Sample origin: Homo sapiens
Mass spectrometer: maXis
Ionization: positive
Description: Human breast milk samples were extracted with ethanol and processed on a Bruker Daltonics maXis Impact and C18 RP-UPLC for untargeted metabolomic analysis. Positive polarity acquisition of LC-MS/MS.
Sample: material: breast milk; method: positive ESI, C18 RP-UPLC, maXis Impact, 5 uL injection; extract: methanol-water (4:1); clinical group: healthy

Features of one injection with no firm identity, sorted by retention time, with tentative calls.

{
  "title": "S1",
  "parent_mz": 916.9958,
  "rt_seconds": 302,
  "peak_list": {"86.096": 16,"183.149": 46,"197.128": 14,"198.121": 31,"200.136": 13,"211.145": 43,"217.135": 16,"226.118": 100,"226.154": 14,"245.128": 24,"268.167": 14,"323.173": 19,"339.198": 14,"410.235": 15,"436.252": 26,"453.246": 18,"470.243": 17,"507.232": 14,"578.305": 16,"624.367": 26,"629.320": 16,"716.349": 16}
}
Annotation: By mass alone: 86.096 C5H12N+. No confident formula. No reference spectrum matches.

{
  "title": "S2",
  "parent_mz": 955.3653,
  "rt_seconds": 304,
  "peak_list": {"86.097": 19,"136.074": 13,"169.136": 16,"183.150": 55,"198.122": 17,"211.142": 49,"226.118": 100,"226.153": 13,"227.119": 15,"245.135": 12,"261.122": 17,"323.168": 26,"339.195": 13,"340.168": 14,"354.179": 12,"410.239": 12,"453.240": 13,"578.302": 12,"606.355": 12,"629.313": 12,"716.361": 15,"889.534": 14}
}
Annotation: By mass alone: 86.097 C5H12N+. No confident formula. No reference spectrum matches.

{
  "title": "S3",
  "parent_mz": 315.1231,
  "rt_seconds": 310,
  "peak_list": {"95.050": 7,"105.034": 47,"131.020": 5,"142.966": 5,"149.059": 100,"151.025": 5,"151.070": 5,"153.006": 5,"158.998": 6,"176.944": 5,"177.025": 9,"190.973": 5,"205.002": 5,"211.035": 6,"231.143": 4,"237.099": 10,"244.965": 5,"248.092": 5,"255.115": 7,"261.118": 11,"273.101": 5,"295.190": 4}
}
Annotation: Tentatively Diethylene glycol dibenzoate, O=C(OCCOCCOC(=O)c1ccccc1)c1ccccc1 (C18H18O5, [M+H]+). Confidence 0.52.
Fragment ions: m/z 149.059 C9H9O2+; m/z 105.034 C7H5O+
Candidates for C18H18O5 [M+H]+, with the chance of each: Diethylene glycol dibenzoate, O=C(OCCOCCOC(=O)c1ccccc1)c1ccccc1, p=0.52; none of these, p=0.48

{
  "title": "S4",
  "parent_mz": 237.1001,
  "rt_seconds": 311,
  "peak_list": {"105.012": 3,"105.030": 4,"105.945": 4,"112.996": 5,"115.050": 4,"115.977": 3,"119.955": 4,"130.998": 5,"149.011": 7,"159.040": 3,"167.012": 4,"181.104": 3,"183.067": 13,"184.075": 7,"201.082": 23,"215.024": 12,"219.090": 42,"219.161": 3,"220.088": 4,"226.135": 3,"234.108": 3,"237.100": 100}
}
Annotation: Neutral losses: H2O to 219.090. By mass alone: 115.050 C4H7N2O2+. No confident formula. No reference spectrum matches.

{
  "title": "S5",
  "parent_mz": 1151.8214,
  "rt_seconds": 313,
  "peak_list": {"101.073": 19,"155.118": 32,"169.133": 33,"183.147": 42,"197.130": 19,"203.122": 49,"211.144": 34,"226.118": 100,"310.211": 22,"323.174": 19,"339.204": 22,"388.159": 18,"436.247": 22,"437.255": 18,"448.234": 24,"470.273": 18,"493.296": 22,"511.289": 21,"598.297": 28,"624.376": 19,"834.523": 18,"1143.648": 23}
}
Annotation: By mass alone: 155.118 C8H15N2O+. No confident formula. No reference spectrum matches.

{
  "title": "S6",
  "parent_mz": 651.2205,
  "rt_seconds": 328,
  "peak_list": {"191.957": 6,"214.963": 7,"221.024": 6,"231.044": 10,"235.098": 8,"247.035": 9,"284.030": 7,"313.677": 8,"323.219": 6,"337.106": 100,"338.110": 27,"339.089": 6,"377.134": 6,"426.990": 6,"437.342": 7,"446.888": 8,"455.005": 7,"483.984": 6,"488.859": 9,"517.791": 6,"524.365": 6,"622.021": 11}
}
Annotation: Tentative composition C36H36NaO10+. Confidence 0.52.
Fragment ions: m/z 377.134 C21H22NaO5+; m/z 247.035 C14H8NaO3+

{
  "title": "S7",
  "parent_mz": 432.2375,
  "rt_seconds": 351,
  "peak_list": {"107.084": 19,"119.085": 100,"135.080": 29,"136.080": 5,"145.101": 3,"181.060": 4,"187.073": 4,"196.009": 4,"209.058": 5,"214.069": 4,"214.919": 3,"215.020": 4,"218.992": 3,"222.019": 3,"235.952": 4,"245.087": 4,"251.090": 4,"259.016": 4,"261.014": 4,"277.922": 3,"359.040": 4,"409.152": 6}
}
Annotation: The ion is C24H34NO6+. A better scan would help confirm this. Confidence 0.96.
Fragment ions: m/z 135.080 C9H11O+; m/z 119.085 C9H11+

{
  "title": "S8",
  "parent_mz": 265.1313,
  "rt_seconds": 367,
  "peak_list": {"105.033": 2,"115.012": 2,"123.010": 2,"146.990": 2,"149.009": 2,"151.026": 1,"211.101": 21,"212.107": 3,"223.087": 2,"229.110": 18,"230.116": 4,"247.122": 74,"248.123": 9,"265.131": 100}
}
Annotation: Neutral losses: H2O to 247.122, 2 H2O to 229.110, 3 H2O to 211.101. Tentative formulas, best first: C10H22N2O4P+ (48% of fragment height); C11H22ClN2O3+ (58% of fragment height). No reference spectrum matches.

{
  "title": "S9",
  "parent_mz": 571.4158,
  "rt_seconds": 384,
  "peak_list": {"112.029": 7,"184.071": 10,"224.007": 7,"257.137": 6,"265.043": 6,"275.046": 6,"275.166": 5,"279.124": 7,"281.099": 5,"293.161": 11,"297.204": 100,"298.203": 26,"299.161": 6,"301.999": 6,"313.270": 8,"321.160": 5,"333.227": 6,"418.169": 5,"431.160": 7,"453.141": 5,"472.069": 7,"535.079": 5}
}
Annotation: The ion is C30H60NaO8+. A better scan would help confirm this. Confidence 0.93.
Fragment ions: m/z 333.227 C17H33O6+; m/z 297.204 C15H30NaO4+; m/z 257.137 C13H21O5+

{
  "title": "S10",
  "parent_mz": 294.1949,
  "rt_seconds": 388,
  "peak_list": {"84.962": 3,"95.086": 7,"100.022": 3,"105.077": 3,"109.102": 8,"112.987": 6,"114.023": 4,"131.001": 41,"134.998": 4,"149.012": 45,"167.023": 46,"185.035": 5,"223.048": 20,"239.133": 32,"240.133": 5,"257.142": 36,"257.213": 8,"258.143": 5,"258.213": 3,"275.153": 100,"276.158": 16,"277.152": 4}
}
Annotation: By mass alone: 109.102 C8H13+, 95.086 C7H11+. No confident formula. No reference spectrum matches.

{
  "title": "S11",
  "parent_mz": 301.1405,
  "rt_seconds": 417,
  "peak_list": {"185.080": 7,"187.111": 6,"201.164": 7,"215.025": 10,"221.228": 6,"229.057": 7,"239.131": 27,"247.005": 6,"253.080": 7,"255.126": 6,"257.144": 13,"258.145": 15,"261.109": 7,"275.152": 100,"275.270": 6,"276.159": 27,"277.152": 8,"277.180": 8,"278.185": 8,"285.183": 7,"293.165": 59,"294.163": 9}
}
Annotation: The ion is C16H22NaO4+. This ion alone may not settle the call. Much of the strong signal is not assigned to this ion.

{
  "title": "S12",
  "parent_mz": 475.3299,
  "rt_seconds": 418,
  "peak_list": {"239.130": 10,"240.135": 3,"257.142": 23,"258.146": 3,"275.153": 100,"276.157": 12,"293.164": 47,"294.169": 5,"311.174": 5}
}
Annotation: Tentative formulas, best first: C24H48N2O5P+ (83% of fragment height). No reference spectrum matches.

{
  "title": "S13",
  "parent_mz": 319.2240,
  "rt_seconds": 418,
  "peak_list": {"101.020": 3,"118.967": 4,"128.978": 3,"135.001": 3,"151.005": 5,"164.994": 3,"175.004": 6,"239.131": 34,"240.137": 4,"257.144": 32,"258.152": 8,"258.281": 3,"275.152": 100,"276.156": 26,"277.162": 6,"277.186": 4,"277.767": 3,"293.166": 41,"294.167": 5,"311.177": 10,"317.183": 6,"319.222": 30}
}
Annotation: The ion is C18H32NaO3+. This ion alone may not settle the call. Much of the strong signal is not assigned to this ion.

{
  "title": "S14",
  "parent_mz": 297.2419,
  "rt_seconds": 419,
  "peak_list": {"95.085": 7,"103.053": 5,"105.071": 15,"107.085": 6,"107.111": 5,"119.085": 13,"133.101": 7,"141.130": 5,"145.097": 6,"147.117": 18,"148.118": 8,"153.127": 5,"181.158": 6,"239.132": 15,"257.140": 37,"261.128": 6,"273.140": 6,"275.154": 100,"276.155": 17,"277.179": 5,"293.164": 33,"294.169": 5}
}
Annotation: The ion is C18H33O3+. A better scan would help confirm this. Much of the strong signal is not assigned to this ion.

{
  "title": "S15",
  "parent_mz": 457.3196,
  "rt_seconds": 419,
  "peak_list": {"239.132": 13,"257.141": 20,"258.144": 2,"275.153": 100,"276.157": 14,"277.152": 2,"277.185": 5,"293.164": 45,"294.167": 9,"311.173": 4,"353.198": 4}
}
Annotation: Tentative formulas, best first: C24H46N2O4P+ (62% of fragment height). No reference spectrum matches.

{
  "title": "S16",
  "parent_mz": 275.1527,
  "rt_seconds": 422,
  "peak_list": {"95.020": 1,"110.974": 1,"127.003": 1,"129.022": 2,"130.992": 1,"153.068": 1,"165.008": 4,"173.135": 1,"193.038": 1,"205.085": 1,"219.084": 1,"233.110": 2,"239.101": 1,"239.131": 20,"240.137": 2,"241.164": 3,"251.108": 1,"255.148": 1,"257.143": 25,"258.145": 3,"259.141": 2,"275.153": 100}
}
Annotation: Neutral losses: H2O to 257.143, 2 H2O to 239.131. No confident formula. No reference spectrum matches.

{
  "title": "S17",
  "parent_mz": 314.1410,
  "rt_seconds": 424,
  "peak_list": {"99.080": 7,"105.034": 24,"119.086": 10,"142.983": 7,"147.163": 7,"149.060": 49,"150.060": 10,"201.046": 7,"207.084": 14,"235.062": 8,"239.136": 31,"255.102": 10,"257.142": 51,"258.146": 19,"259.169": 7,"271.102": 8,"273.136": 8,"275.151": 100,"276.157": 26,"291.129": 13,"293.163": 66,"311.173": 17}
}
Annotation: By mass alone: 119.086 C9H11+, 99.080 C6H11O+. No confident formula. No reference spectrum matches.

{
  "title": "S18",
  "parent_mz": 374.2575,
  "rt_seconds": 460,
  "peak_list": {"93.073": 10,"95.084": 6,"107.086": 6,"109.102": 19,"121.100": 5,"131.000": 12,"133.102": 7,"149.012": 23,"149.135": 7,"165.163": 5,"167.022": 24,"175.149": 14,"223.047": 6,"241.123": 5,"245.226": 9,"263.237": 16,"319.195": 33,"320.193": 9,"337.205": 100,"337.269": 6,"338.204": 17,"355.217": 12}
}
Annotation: By mass alone: 133.102 C10H13+, 107.086 C8H11+. No confident formula. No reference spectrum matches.

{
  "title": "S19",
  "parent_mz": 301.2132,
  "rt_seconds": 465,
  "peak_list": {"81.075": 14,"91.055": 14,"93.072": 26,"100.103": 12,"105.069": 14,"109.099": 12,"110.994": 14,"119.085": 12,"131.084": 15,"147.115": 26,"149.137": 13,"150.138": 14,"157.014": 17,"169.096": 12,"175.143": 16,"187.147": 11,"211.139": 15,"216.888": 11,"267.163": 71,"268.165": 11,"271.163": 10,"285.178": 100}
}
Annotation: Tentative composition C18H30NaO2+. A better scan would help confirm this. Much of the strong signal is not assigned to this ion.

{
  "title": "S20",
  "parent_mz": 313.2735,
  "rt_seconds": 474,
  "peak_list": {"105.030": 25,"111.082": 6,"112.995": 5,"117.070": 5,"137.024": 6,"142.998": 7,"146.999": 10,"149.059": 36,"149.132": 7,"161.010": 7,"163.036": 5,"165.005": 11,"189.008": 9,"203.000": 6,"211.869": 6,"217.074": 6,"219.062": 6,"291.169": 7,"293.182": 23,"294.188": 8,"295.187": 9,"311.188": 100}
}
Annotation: The ion is C19H37O3+. This ion alone may not settle the call. Much of the strong signal is not assigned to this ion.

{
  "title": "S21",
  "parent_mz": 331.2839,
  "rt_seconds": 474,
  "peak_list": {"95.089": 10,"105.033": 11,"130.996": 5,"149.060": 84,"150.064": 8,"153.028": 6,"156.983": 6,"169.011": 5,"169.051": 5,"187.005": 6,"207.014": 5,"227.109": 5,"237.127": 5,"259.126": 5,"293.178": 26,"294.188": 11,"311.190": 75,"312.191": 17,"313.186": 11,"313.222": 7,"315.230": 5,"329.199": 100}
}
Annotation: The ion is C19H39O4+. A better scan would help confirm this. Much of the strong signal is not assigned to this ion.

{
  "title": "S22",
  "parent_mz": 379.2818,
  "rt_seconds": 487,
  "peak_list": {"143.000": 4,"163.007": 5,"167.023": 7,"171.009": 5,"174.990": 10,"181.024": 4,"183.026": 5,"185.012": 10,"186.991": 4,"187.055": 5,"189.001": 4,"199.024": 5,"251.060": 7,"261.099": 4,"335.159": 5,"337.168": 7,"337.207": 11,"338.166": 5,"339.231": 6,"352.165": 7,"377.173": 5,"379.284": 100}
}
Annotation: The ion is C21H40NaO4+. This ion alone may not settle the call.
